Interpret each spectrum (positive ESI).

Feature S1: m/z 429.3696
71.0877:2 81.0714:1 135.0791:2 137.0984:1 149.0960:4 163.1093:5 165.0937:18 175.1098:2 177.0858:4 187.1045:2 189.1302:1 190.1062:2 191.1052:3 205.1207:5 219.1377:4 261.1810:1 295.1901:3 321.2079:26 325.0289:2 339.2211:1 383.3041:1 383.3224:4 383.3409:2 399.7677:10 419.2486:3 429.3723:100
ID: Ion formula probably C29H49O2+. tR 6.7 min.

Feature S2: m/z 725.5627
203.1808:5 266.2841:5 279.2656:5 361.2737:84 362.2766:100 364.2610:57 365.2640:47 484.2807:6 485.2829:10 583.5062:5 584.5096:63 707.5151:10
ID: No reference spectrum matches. Tentative formulas, best first: C41H77N2O8+ (score 0.10, explains 85%). tR 6.8 min.

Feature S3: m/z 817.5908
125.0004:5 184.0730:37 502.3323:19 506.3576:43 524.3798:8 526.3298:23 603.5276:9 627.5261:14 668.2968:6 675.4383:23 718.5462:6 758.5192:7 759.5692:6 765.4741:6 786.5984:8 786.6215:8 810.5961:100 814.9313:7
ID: Ion formula probably C46H84NNaO7P+. The selected precursor is its M+1 isotope peak. (p = 0.56). tR 6.9 min.

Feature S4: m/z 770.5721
184.0737:56[C5H15NO4P+] 629.5478:100[C41H73O4+]
ID: Ion formula probably C43H81NO8P+. This scan alone may not settle the call. (p = 0.79). tR 7.3 min.

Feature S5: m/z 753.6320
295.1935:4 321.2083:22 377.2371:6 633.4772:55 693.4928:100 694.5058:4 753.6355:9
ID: Ion formula probably C44H85N2O7+. Another ion of the same compound would help confirm this. Some main peaks are unassigned, so the spectrum may be mixed. tR 8.0 min.

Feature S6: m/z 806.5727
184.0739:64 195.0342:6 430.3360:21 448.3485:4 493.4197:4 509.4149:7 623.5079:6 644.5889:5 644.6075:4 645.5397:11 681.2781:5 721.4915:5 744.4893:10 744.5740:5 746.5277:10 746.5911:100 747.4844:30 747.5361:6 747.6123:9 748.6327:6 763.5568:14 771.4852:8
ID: Ion formula probably C46H81NO8P+. This scan alone may not settle the call. tR 8.5 min.

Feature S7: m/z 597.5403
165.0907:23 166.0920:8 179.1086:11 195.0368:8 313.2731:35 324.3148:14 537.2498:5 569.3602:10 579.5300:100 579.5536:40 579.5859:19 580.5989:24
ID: Ion formula probably C37H73O5+. tR 8.5 min.

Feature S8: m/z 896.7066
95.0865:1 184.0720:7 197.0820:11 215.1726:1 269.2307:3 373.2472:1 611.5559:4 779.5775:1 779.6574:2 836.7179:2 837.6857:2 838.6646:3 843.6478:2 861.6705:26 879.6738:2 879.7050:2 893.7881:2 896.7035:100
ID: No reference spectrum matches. Formula: undetermined. Losses from the precursor: H2O + NH3 to 861.6705. Small ions: 95.0865 C7H11+. tR 8.6 min.

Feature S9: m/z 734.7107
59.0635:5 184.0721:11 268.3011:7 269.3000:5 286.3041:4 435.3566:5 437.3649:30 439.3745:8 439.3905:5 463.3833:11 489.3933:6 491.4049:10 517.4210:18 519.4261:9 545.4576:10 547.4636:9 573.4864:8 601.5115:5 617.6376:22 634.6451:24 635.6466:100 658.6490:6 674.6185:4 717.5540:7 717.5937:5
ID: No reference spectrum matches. Tentative formulas, best first: C46H92N3O3+ (score 0.38, explains 48%). tR 9.0 min.

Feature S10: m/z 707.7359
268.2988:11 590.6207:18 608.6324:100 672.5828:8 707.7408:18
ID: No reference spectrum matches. Tentative formulas, best first: C46H95N2O2+ (score 0.42, explains 60%). tR 9.0 min.

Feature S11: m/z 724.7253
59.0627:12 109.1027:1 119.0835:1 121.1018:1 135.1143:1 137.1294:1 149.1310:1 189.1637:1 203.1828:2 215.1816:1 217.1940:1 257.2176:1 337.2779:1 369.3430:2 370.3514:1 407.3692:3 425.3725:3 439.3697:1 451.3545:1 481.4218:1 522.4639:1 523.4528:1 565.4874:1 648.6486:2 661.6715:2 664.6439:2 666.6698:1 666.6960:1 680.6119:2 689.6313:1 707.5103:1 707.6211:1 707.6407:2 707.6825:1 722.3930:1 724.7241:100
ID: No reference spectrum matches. Formula: undetermined. Small ions: 121.1018 C9H13+, 109.1027 C8H13+. tR 9.2 min.

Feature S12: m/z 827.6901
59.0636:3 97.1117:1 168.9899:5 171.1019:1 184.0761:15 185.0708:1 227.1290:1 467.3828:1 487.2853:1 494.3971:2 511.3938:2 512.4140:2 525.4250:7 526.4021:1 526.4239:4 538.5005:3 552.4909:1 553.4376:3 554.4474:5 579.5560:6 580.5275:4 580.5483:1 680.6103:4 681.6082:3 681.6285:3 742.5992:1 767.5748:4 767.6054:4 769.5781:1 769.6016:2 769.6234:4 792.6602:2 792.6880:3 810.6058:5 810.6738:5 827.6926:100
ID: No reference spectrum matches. Formula: undetermined. Losses from the precursor: NH3 to 810.6738, H2O + NH3 to 792.6602. tR 9.3 min.

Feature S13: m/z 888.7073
277.2176:11[C18H29O2+] 567.4388:4[C37H59O4+] 573.4864:9[C37H65O4+] 575.5029:26[C37H67O4+] 577.5171:30[C37H69O4+] 589.4799:48[C37H65O5+] 591.4954:14[C37H67O5+] 601.5181:10[C39H69O4+] 603.5297:10 615.4975:54[C39H67O5+] 853.7062:5 871.7281:100
ID: The ion is C57H94NO6+. (p = 0.98). tR 9.5 min.

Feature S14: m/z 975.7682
59.0637:2 781.5457:1 781.5757:3[C47H77N2O7+] 781.6294:4[C50H85O6+] 781.6621:7 790.7360:1 795.5912:1[C48H79N2O7+] 795.6708:1[C55H87O3+] 819.6169:1[C52H83O7+] 844.6828:1[C55H90NO5+] 890.6754:2 890.6956:4[C56H92NO7+] 915.7071:4[C59H95O7+] 917.7048:1[C57H93N2O7+] 917.8031:1 929.7020:2 969.9047:2 975.7745:100[C61H103N2O7+ precursor]
ID: Ion formula probably C61H103N2O7+. Another ion of the same compound would help confirm this. (p = 0.82). tR 9.6 min.

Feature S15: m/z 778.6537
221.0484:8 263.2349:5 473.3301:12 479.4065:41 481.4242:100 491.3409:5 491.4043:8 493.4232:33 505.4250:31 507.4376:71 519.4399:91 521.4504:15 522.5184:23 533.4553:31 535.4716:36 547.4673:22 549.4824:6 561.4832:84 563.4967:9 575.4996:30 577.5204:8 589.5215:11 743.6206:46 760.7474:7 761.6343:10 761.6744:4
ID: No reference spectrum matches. Formula: undetermined. Losses from the precursor: NH3 to 761.6343, H2O + NH3 to 743.6206. tR 9.7 min.

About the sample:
Sample origin: Homo sapiens
Sample: clinical group: treatment-resistant depression; treatment: electroconvulsive therapy; time: baseline before first ECT; material: blood plasma; method: QTOF positive mode
Dataset: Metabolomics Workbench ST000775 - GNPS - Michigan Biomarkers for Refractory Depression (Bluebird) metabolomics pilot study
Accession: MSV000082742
